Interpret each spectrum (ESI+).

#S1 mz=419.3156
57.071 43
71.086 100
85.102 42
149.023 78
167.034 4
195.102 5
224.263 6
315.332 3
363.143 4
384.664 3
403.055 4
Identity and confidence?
By mass alone: 149.023 C8H5O3+, 85.102 C6H13+, 71.086 C5H11+. Retention 17.3 min.

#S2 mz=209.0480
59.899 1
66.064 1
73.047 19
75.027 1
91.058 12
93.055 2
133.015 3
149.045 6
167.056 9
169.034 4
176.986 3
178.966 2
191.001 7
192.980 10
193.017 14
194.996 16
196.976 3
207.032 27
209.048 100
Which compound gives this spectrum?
Likely siloxane background ion. Estimated probability 0.95. Retention 17.3 min.

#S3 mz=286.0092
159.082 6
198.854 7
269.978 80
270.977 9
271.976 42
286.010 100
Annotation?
Likely inorganic or metal-containing ion. This scan alone may not settle the call. Estimated probability 0.78. Retention 17.2 min.

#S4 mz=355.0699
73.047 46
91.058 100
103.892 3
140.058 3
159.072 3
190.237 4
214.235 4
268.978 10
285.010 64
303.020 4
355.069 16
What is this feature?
Likely siloxane background ion. Estimated probability 0.95. Retention 17.1 min.

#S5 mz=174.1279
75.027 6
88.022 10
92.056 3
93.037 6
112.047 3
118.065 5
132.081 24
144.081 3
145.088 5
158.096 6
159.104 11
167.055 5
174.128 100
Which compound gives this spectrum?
[M+H]+ of C12H15N; best candidate, uncertain: 2,2,4-Trimethyl-1,2-dihydroquinoline, CC1=CC(C)(C)Nc2ccccc21. Estimated probability 0.68. Retention 17.2 min.
Annotated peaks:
- 174.128 = precursor
- 159.104 = C11H13N+•
- 158.096 = C11H12N+ loss of CH4
- 145.088 = C10H11N+•
- 144.081 = C10H10N+ loss of C2H6
- 132.081 = C9H10N+ loss of C3H6
- 118.065 = C8H8N+ loss of C4H8
Possible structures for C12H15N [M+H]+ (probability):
- 2,2,4-Trimethyl-1,2-dihydroquinoline, CC1=CC(C)(C)Nc2ccccc21: 68%
- something else: 32%

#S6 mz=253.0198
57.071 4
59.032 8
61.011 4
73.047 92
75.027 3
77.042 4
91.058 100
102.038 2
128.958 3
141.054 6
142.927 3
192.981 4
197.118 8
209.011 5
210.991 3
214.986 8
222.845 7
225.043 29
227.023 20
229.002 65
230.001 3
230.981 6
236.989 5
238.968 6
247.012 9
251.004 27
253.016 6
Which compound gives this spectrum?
Reads as iron adduct ion (FeC7H17O4S+). Estimated probability 0.92. Retention 17.1 min.

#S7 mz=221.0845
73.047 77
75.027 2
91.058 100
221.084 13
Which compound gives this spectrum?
Likely metal adduct ion. Estimated probability 0.97. Retention 17.2 min.

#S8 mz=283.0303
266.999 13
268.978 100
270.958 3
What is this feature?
Likely inorganic or metal-containing ion. Estimated probability 0.80. Retention 17.1 min.

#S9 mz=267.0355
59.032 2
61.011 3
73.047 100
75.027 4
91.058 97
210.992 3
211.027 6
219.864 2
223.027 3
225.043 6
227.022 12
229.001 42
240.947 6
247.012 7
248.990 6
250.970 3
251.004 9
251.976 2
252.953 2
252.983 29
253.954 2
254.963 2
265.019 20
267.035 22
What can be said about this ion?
Likely metal adduct ion. This scan alone may not settle the call. Estimated probability 0.95. Retention 17.2 min.

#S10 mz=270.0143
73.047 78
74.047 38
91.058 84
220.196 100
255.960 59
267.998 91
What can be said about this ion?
Reads as magnesium adduct ion (MgC14H7O3Na+). This scan alone may not settle the call. Estimated probability 0.94. Retention 17.3 min.

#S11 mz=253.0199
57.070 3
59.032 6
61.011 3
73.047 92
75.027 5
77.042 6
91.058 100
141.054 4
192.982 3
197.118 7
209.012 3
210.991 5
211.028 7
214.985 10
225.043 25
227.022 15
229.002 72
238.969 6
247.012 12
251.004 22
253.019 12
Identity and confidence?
Reads as iron adduct ion (FeC7H17O4S+). Estimated probability 0.92. Retention 17.3 min.

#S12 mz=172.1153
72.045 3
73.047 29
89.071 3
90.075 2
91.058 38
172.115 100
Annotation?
By mass alone: 89.071 C3H9N2O+. Retention 17.3 min.

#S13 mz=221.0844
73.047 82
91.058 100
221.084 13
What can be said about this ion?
Likely metal adduct ion. Estimated probability 0.97. Retention 17.2 min.

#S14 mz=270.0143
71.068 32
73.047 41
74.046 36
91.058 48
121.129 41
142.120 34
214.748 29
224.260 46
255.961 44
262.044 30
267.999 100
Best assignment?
Reads as magnesium adduct ion (MgC14H7O3Na+). This scan alone may not settle the call. Estimated probability 0.94. Retention 17.1 min.

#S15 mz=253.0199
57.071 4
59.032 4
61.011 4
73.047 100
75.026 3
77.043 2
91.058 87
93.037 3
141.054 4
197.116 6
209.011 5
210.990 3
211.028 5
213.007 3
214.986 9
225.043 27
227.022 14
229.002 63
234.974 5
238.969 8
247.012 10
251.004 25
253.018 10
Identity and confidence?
Reads as iron adduct ion (FeC7H17O4S+). Estimated probability 0.92. Retention 17.2 min.

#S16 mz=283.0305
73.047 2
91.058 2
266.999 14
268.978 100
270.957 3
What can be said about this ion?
Likely inorganic or metal-containing ion. Estimated probability 0.80. Retention 17.2 min.

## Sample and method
Sample origin: Fischerella muscicola PCC 7414
Acquired on: Q Exactive HF
This injection: extract: 80% methanol; material: cell pellet; setting: shaking flask culture
Dataset: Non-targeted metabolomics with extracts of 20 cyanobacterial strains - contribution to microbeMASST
